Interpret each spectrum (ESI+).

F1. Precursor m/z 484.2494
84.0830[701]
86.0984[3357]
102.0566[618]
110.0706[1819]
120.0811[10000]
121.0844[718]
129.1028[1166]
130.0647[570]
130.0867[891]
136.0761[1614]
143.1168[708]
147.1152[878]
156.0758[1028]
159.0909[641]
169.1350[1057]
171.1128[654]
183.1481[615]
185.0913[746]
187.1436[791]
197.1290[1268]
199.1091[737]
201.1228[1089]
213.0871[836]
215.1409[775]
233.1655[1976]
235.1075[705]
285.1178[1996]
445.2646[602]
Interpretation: Low-mass fragments fit 169.1350 C9H17N2O+, 130.0647 C9H8N+, 129.1028 C6H13N2O+. Retention time: 223 s.

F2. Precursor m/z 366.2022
84.0470[377]
84.0832[598]
86.0983[3345]
87.0571[512]
110.0732[390]
120.0813[4536]
121.0848[486]
128.1076[1029] (C7H14NO+)
129.1040[431]
130.0658[637] (C9H8N+)
136.0772[806] (C8H10NO+)
144.0824[452]
152.0591[340]
162.0920[348]
166.0853[1315]
173.1291[10000] (C8H17N2O2+)
174.1322[694]
201.1237[507] (C9H17N2O3+)
207.1116[974]
364.2196[509]
Interpretation: [M+H]+ of C18H27N3O5; a weak lead is Ser-Leu-Phe, CC(C)CC(NC(=O)C(N)CO)C(=O)NC(Cc1ccccc1)C(=O)O or something close to it. Class: Polypeptides. Retention time: 225 s.
Ranked candidates for C18H27N3O5 [M+H]+: Ser-Leu-Phe, CC(C)CC(NC(=O)C(N)CO)C(=O)NC(Cc1ccccc1)C(=O)O 0.26; Ser-Ile-Phe, CCC(C)C(NC(=O)C(N)CO)C(=O)NC(Cc1ccccc1)C(=O)O 0.07; none of these 0.67

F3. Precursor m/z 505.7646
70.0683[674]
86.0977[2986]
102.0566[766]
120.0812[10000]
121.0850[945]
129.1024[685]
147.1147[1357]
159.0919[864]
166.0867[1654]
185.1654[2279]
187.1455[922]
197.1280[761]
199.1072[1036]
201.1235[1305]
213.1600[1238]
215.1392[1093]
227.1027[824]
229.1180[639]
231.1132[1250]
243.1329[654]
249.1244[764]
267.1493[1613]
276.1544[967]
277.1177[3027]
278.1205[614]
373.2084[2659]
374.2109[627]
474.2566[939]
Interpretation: Low-mass fragments fit 159.0919 C10H11N2+. Retention time: 225 s.

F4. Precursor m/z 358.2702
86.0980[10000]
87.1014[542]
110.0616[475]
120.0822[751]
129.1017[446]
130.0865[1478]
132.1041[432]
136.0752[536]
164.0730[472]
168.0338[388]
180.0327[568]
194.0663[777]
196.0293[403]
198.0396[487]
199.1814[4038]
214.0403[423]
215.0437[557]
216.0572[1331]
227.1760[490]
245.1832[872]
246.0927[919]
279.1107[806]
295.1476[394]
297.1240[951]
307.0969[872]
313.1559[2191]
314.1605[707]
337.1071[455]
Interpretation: Ion C18H36N3O4+, likely [M+H]+ of C18H35N3O4; structure open. Some main peaks are unassigned, so the spectrum may be mixed. Retention time: 229 s.

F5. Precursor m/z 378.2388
70.0673[984]
72.0830[675]
86.0981[3757]
104.0551[483]
110.0727[319]
120.0817[10000]
121.0844[652]
136.0752[438] (C8H10NO+)
147.1153[305]
166.0885[466]
172.1163[654]
176.1083[668] (C11H14NO+)
182.1182[403] (C10H16NO2+)
183.1518[452]
185.1643[1581]
187.1440[302]
217.1349[1637] (C13H17N2O+)
218.1401[318]
219.1520[661]
229.1560[679] (C11H21N2O3+)
233.1559[469]
263.1404[1431] (C14H19N2O3+)
265.1545[318]
279.1699[620] (C15H23N2O3+ loss of C5H9NO)
Interpretation: [M+H]+ of C20H31N3O4; a weak lead is Val-Leu-Phe, CC(C)CC(NC(=O)C(N)C(C)C)C(=O)NC(Cc1ccccc1)C(=O)O or something close to it. Class: Polypeptides. Retention time: 230 s.

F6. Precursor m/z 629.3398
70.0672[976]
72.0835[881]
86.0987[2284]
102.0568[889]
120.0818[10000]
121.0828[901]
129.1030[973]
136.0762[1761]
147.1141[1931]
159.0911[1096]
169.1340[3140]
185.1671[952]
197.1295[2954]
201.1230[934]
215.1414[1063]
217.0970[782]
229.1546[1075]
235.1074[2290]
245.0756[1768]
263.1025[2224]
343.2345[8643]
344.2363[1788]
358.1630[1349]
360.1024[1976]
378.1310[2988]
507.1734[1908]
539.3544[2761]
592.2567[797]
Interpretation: Low-mass fragments fit 136.0762 C8H10NO+, 129.1030 C6H13N2O+. Commonly read as 136.0762 (tyrosine immonium), though other structures fit. Retention time: 236 s.

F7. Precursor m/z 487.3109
84.0463[1236]
84.0822[1074]
86.0981[10000]
110.0725[1985] (C5H8N3+)
116.0728[1313]
120.0812[2803]
129.1033[1765] (C6H13N2O+)
130.0858[1045]
132.1039[1187]
136.0758[2720] (C8H10NO+)
143.1189[1328] (C7H15N2O+)
155.1176[1151] (C8H15N2O+)
156.0803[2155]
159.0930[1080] (C10H11N2+)
173.1276[995]
197.1279[2937]
199.1810[4646] (C11H23N2O+)
200.1374[1829]
200.1862[1179]
201.1247[1328] (C9H17N2O3+)
213.0874[1088] (C9H13N2O4+)
215.1394[3179] (C10H19N2O3+)
227.1759[2246] (C12H23N2O2+)
242.1508[1299] (C11H20N3O3+)
243.1351[7881] (C11H19N2O4+)
244.1360[1229]
251.1354[1038] (C8H19N4O5+)
277.1932[1024] (C16H25N2O2+)
Interpretation: Tentative composition C23H43N4O7+. Retention time: 236 s.

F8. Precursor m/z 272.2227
84.0824[475]
95.0844[435]
120.0820[748]
130.0678[410]
137.0242[404]
144.0795[470]
161.0571[455]
168.0824[440]
222.1866[1244] (C14H24NO+ loss of CH6O2)
227.0566[470]
254.2127[10000] (C15H28NO2+ loss of H2O)
255.2143[1688]
272.2244[4099] (C15H30NO3+ (precursor))
Interpretation: [M+H]+ of C15H29NO3; best candidate, uncertain: COC(=O)CCCCCCCC1CCC(O)C(C)N1. Retention time: 238 s.
Ranked candidates for C15H29NO3 [M+H]+: COC(=O)CCCCCCCC1CCC(O)C(C)N1 0.52; none of these 0.48

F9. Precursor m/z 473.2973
70.0675[2281]
86.0982[10000]
110.0714[2112] (C5H8N3+)
120.0803[3079]
129.1028[1201] (C6H13N2O+)
130.0858[786]
132.1038[955]
136.0757[1370] (C8H10NO+)
141.1026[2419] (C7H13N2O+)
155.1190[1282] (C8H15N2O+)
156.0775[2012] (C6H10N3O2+)
159.0892[1716]
183.1132[2854] (C9H15N2O2+)
185.1634[911]
199.1802[2094] (C11H23N2O+)
200.1398[7861] (C9H18N3O2+)
201.1234[5361] (C9H17N2O3+)
211.1106[817]
213.1576[936]
215.1377[1364]
228.1367[1798]
229.1194[2042] (C10H17N2O4+)
229.1511[974]
245.1846[1577]
247.1271[1100]
253.1293[811]
263.1361[1495] (C9H19N4O5+)
471.2483[886]
Interpretation: Ion C22H41N4O7+, likely [M+H]+ of C22H40N4O7; structure open. Retention time: 240 s.

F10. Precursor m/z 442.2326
72.0836[697]
86.0980[2213]
91.0559[574]
110.0733[1282]
119.0500[793] (C8H7O+)
120.0812[8354]
130.0669[606]
136.0758[10000] (C8H10NO+)
137.0810[883]
143.1198[585]
159.0908[516]
166.0839[1138]
170.0585[511]
171.1510[1458]
173.1303[1410]
180.1004[617]
185.1623[1298]
188.0731[521]
201.1219[782]
206.1154[2026]
213.1595[1505] (C11H21N2O2+)
235.1056[564]
245.1914[537] (C17H25O+)
278.1761[532] (C16H24NO3+)
283.1443[1516] (C17H19N2O2+)
295.1690[1266]
316.1645[521]
440.2305[670]
Interpretation: [M+H]+ of C24H31N3O5; a weak lead is Phe-Ile-Tyr, CCC(C)C(NC(=O)C(N)Cc1ccccc1)C(=O)NC(Cc1ccc(O)cc1)C(=O)O or something close to it. Retention time: 241 s.
Ranked candidates for C24H31N3O5 [M+H]+: Tyr-Phe-Ile, CCC(C)C(NC(=O)C(Cc1ccccc1)NC(=O)C(N)Cc1ccc(O)cc1)C(=O)O 0.20; Phe-Tyr-Ile, CCC(C)C(NC(=O)C(Cc1ccc(O)cc1)NC(=O)C(N)Cc1ccccc1)C(=O)O 0.17; Phe-Tyr-Leu, CC(C)CC(NC(=O)C(Cc1ccc(O)cc1)NC(=O)C(N)Cc1ccccc1)C(=O)O 0.13; Tyr-Phe-Leu, CC(C)CC(NC(=O)C(Cc1ccccc1)NC(=O)C(N)Cc1ccc(O)cc1)C(=O)O 0.10; Phe-Ile-Tyr, CCC(C)C(NC(=O)C(N)Cc1ccccc1)C(=O)NC(Cc1ccc(O)cc1)C(=O)O 0.04; none of these 0.36

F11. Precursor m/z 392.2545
70.0684[370]
86.0982[9629]
87.1015[391]
120.0815[10000]
121.0849[1008]
166.0872[1196] (C9H12NO2+)
199.1802[2136] (C11H23N2O+)
227.1735[456]
233.1643[1731]
279.1711[2532] (C15H23N2O3+)
280.1751[328]
355.0832[401]
375.0828[305]
Interpretation: [M+H]+ of C21H33N3O4; a weak lead is Leu-Ile-Phe, CCC(C)C(NC(=O)C(N)CC(C)C)C(=O)NC(Cc1ccccc1)C(=O)O or something close to it. Retention time: 242 s.
Ranked candidates for C21H33N3O4 [M+H]+: Leu-Leu-Phe, CC(C)CC(N)C(=O)NC(CC(C)C)C(=O)NC(Cc1ccccc1)C(=O)O 0.23; Ile-Leu-Phe, CCC(C)C(N)C(=O)NC(CC(C)C)C(=O)NC(Cc1ccccc1)C(=O)O 0.04; Leu-Ile-Phe, CCC(C)C(NC(=O)C(N)CC(C)C)C(=O)NC(Cc1ccccc1)C(=O)O 0.03; none of these 0.70

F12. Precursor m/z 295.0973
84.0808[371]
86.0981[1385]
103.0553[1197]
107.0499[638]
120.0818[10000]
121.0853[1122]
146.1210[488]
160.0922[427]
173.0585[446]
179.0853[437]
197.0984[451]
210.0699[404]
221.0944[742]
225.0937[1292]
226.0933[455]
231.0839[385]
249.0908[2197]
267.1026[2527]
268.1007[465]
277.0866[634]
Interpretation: Neutral losses: CO to 267.1026. Low-mass fragments fit 107.0499 C7H7O+, 103.0553 C8H7+. Retention time: 245 s.

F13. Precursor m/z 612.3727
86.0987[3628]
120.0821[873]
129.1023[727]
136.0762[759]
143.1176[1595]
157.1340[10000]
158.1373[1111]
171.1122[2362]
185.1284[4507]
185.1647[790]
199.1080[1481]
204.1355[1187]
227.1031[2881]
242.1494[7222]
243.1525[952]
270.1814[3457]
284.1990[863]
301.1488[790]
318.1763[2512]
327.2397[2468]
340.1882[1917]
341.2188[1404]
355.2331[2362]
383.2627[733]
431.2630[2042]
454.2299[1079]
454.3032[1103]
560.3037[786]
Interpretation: Not annotated. Retention time: 251 s.

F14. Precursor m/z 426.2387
84.0823[478]
86.0975[3425] (C5H12N+)
110.0711[779] (C5H8N3+)
119.0854[417] (C9H11+)
120.0817[10000]
121.0645[407] (C8H9O+)
121.0844[1102]
126.0926[463] (C7H12NO+)
130.0650[800] (C9H8N+)
136.0773[614]
145.0288[720] (C9H5O2+)
147.1148[387]
157.1331[423] (C8H17N2O+)
159.0885[594]
163.0379[850]
166.0866[1232] (C9H12NO2+)
173.1274[669]
177.0552[1423] (C10H9O3+)
187.0939[403]
188.0703[407] (C11H10NO2+)
197.1277[453]
225.1300[407]
233.1653[1765] (C14H21N2O+)
261.1578[498]
289.1724[538] (C20H21N2+)
313.1533[945]
337.6858[387]
383.1965[473] (C22H27N2O4+ loss of C2H5N)
Interpretation: [M+H]+ of C24H31N3O4; a weak lead is Leu-Phe-Phe, CC(C)CC(N)C(=O)NC(Cc1ccccc1)C(=O)NC(Cc1ccccc1)C(=O)O or something close to it. Class: Polypeptides. Retention time: 251 s.
Ranked candidates for C24H31N3O4 [M+H]+: Phe-Leu-Phe, CC(C)CC(NC(=O)C(N)Cc1ccccc1)C(=O)NC(Cc1ccccc1)C(=O)O 0.25; Leu-Phe-Phe, CC(C)CC(N)C(=O)NC(Cc1ccccc1)C(=O)NC(Cc1ccccc1)C(=O)O 0.14; Phe-Phe-Leu, CC(C)CC(NC(=O)C(Cc1ccccc1)NC(=O)C(N)Cc1ccccc1)C(=O)O 0.04; Phe-Ile-Phe, CCC(C)C(NC(=O)C(N)Cc1ccccc1)C(=O)NC(Cc1ccccc1)C(=O)O 0.03; none of these 0.54

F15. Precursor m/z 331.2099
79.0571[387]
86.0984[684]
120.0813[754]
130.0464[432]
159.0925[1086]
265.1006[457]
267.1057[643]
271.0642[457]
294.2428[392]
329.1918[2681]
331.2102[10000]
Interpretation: Unassigned. Retention time: 253 s.

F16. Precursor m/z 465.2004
86.0989[3381]
104.0546[614]
110.0718[2815]
120.0815[5430]
121.0857[646]
130.0653[816] (C9H8N+)
130.0873[471] (C6H12NO2+)
132.0826[484]
136.0773[574]
145.1019[507] (C11H13+)
150.0587[686]
156.0772[4089]
159.0911[601]
180.1004[704] (C8H15NNaO2+)
183.1483[551] (C8H20N2NaO+)
188.0688[1646] (C9H11NNaO2+)
205.0964[1718] (C9H14N2NaO2+)
233.1641[1704] (C12H22N2NaO+)
256.0938[426]
337.1109[426]
344.1735[1991]
345.1789[812]
420.2848[435]
450.1728[511]
463.2187[646]
463.2599[547]
463.2927[753]
465.1999[10000] (C24H30N2NaO6+ (precursor))
Interpretation: Ion C24H30N2NaO6+, likely [M+Na]+ of C24H30N2O6; structure open. This ion alone may not settle the call. Retention time: 255 s.

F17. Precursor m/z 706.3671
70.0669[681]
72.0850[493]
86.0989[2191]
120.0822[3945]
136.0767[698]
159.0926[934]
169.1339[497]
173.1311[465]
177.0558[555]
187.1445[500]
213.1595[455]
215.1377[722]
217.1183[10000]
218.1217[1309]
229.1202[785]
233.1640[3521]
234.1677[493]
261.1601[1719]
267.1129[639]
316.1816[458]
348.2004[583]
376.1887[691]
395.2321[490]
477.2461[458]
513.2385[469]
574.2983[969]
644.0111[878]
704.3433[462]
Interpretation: Low-mass fragments fit 159.0926 C10H11N2+, 136.0767 C8H10NO+. Retention time: 257 s.

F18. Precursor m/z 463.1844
86.0978[229]
110.0736[217]
120.0821[787]
130.0651[112] (C9H8N+)
130.0854[105]
136.0768[117] (C8H10NO+)
137.0575[110] (C6H10NaO2+)
141.1049[137]
145.1018[104] (C11H13+)
156.0792[228] (C9H11NNa+)
159.0904[243] (C8H12N2Na+)
187.0745[131] (C10H12NaO2+)
188.0705[183] (C11H10NO2+)
199.0359[264] (C7H7N2O5+)
205.0960[116] (C9H14N2NaO2+)
233.1667[196] (C14H21N2O+)
289.1537[105] (C14H22N2NaO3+)
335.1389[131]
352.1597[109]
412.2103[125]
447.1493[148]
448.1590[418]
449.1649[118]
460.2419[113]
461.2236[136]
461.2517[181]
461.3030[590]
463.1850[10000] (C24H28N2NaO6+ (precursor))
Interpretation: Likely Diferuloyl putrescine, COc1cc(C=CC(=O)NCCCCNC(=O)C=Cc2ccc(O)c(OC)c2)ccc1O (C24H28N2O6, [M+Na]+). Class: Cinnamic acids and derivatives. This ion alone may not settle the call. Retention time: 259 s.

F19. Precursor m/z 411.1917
117.0350[503]
119.0491[396]
145.0287[3606] (C9H5O2+)
147.0445[4407] (C9H7O2+ coumaroyl acylium)
148.0472[302]
149.0609[654] (C9H9O2+)
177.0549[10000] (C10H9O3+ feruloyl acylium)
178.0587[993]
218.1173[332]
235.1437[1031] (C13H19N2O2+)
265.1564[745] (C14H21N2O3+)
Interpretation: Likely COc1cc(C=CC(=O)NCCCCNC(=O)C=Cc2ccc(O)cc2)ccc1O (C23H26N2O5, [M+H]+). Class: Cinnamic acids and derivatives. Retention time: 260 s.
Ranked candidates for C23H26N2O5 [M+H]+: COc1cc(C=CC(=O)NCCCCNC(=O)C=Cc2ccc(O)cc2)ccc1O 0.72; Coumaroyl feruloylputrescine, COc1cc(C=CC(=O)N(CCCCN)C(=O)C=Cc2ccc(O)cc2)ccc1O 0.04; none of these 0.24

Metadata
Sample origin: Mus musculus
Mass spectrometer: maXis
Preparation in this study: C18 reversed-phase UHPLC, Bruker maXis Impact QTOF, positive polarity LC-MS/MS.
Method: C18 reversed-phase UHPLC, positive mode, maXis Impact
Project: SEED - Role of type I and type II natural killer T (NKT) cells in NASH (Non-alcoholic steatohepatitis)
